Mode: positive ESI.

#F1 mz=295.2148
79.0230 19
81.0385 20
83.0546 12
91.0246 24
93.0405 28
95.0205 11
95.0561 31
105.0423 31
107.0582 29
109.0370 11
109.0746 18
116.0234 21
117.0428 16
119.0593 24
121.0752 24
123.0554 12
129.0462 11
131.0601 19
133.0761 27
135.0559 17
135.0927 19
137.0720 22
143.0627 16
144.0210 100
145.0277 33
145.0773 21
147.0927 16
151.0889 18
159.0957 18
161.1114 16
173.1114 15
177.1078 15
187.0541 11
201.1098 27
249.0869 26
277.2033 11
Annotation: Losses from the precursor: H2O to 277.2033. By mass alone: 131.0601 C8H7N2+, 123.0554 C6H7N2O+, 121.0752 C7H9N2+. tR 4.2 min.

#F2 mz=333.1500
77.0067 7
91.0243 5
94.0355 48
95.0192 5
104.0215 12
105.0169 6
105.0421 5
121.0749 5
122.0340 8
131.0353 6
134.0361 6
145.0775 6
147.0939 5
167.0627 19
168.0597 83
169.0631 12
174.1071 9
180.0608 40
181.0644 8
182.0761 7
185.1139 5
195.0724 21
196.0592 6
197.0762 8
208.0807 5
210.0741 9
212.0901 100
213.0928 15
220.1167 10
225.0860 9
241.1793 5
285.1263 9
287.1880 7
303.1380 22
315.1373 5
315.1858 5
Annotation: Losses from the precursor: CH2O to 303.1380. By mass alone: 122.0340 C5H4N3O+. tR 4.2 min.

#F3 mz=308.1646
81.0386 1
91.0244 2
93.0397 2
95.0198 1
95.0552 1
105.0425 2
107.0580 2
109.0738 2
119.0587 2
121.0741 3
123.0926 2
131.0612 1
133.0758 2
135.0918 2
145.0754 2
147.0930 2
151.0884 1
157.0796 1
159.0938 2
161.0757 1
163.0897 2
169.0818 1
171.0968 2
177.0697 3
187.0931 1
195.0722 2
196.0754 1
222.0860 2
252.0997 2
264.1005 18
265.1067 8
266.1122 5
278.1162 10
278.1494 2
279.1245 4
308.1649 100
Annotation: Composition C20H22NO2+; not identified further. tR 4.4 min.

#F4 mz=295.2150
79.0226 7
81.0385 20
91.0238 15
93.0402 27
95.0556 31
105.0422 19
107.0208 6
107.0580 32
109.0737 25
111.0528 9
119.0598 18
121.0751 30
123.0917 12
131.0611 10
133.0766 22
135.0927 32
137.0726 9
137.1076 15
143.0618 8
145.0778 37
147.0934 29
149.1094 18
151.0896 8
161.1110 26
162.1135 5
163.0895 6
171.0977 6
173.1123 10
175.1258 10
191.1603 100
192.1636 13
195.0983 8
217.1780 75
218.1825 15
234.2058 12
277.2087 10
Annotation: By mass alone: 137.1076 C8H13N2+, 123.0917 C7H11N2+, 119.0598 C7H7N2+. tR 4.4 min.

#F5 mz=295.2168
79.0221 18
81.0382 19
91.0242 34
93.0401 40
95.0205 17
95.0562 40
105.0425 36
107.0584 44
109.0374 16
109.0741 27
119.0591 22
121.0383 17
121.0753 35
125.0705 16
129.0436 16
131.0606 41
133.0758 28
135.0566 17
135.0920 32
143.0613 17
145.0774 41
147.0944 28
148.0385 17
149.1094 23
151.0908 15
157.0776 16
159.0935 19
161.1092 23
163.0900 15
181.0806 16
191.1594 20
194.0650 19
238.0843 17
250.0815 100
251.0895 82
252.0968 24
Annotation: By mass alone: 135.0920 C8H11N2+, 131.0606 C8H7N2+, 121.0753 C7H9N2+. tR 4.4 min.

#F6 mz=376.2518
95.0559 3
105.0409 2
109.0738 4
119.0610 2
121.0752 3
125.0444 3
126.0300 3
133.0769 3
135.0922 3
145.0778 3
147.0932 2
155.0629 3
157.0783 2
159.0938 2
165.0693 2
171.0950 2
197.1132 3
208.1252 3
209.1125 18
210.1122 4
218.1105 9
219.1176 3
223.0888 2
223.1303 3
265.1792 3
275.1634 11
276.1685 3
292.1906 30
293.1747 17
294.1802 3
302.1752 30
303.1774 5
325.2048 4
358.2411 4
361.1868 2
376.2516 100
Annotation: Losses from the precursor: H2O to 358.2411. By mass alone: 121.0752 C7H9N2+. tR 4.5 min.

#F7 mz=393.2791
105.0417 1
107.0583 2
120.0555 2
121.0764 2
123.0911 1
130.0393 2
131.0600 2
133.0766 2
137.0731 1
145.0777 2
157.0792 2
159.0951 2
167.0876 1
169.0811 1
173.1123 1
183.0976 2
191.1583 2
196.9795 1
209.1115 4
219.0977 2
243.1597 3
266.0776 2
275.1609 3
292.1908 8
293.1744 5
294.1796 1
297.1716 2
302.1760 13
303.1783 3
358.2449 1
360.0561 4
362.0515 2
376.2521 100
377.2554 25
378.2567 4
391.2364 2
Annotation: Losses from the precursor: NH3 to 376.2521. Candidate ion formulas, none certain: C19H41N2O4S+ (score 0.69, explains 51%). If right, neutral C19H40N2O4S, [M+H]+. Under C19H41N2O4S+: assigned ions: 376.2521 C19H38NO4S+, 209.1115 C11H17N2S+. tR 4.5 min.

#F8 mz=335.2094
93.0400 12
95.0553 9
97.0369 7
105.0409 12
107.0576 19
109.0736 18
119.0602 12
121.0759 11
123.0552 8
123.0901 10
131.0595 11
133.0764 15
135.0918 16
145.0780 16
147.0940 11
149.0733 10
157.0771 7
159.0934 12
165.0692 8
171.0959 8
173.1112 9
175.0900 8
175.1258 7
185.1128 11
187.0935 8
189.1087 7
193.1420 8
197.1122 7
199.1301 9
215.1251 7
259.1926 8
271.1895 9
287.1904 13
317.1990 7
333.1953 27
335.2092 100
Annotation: Losses from the precursor: H2O to 317.1990. By mass alone: 135.0918 C8H11N2+, 131.0595 C8H7N2+, 121.0759 C7H9N2+, 119.0602 C7H7N2+. tR 4.5 min.

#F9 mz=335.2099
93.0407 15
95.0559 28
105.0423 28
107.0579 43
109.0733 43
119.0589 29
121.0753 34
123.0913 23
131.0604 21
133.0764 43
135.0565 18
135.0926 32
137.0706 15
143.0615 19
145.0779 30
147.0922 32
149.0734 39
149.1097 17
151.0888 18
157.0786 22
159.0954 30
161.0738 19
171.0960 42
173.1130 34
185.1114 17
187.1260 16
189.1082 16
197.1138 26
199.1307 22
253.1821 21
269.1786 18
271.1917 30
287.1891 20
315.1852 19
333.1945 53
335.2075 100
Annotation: By mass alone: 131.0604 C8H7N2+, 123.0913 C7H11N2+, 121.0753 C7H9N2+. tR 4.5 min.

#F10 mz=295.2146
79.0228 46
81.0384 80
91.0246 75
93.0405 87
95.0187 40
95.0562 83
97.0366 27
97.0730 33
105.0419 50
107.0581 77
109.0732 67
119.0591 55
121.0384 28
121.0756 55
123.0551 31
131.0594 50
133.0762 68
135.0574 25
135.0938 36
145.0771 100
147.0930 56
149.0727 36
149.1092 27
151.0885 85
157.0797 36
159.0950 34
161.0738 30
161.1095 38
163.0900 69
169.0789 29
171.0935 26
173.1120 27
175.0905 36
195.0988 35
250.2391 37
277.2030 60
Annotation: Losses from the precursor: H2O to 277.2030. By mass alone: 121.0756 C7H9N2+. tR 4.5 min.

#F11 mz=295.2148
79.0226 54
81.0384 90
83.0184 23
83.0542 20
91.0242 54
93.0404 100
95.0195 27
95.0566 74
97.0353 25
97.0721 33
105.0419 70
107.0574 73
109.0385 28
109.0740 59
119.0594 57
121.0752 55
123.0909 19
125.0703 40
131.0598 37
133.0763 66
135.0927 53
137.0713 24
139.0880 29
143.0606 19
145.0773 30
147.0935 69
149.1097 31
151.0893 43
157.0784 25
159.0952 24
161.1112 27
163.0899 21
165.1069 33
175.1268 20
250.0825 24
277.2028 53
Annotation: Losses from the precursor: H2O to 277.2028. By mass alone: 137.0713 C7H9N2O+, 131.0598 C8H7N2+, 123.0909 C7H11N2+, 121.0752 C7H9N2+. tR 4.6 min.

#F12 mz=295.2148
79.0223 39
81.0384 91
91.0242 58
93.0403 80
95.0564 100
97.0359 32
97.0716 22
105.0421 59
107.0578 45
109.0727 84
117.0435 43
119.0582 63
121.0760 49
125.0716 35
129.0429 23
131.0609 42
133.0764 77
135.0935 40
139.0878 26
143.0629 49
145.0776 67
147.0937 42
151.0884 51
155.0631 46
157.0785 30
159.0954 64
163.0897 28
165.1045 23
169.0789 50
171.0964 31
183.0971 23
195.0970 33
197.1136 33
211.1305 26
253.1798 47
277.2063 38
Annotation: By mass alone: 125.0716 C6H9N2O+, 121.0760 C7H9N2+. tR 4.6 min.

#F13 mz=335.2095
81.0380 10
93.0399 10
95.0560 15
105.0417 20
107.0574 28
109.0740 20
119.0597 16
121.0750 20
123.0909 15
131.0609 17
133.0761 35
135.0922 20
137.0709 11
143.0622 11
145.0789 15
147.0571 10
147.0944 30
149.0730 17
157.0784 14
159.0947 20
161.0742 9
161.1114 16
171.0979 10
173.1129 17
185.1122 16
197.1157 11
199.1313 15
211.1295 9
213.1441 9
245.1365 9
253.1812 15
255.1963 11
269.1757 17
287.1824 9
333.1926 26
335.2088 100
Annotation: By mass alone: 123.0909 C7H11N2+, 119.0597 C7H7N2+. tR 4.7 min.

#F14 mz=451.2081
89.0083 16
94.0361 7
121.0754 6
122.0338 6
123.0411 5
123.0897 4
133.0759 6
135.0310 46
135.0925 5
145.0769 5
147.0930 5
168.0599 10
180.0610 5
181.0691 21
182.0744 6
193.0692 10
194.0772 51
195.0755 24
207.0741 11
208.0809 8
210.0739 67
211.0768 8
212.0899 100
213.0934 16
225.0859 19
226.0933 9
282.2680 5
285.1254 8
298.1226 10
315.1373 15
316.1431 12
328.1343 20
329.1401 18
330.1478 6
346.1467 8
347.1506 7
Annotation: By mass alone: 121.0754 C7H9N2+. tR 4.7 min.

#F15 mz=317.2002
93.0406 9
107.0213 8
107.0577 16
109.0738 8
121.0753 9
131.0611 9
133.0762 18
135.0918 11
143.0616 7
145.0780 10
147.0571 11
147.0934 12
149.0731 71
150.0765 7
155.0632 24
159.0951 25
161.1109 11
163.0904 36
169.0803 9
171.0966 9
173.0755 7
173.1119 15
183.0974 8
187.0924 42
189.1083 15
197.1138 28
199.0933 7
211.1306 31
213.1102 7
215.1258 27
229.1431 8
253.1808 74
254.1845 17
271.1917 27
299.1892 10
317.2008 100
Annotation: Losses from the precursor: H2O to 299.1892. By mass alone: 135.0918 C8H11N2+, 121.0753 C7H9N2+. tR 4.8 min.

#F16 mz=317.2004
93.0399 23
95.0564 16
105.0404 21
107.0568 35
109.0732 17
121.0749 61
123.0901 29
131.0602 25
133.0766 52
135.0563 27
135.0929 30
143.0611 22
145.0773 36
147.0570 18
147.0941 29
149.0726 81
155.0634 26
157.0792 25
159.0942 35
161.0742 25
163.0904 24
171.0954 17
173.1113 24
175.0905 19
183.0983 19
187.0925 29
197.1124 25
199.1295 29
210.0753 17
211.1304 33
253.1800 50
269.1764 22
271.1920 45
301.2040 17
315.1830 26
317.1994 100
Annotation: By mass alone: 131.0602 C8H7N2+. tR 4.8 min.

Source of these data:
Species: Agaricus albolutescens
Acquired on: impact HD
Run details: material: mushroom fruiting body tissue; extract: methanol; setting: wild collected, mushroom festival, rural
Data set: Mount Pisgah Mushrooms 2019 Samples
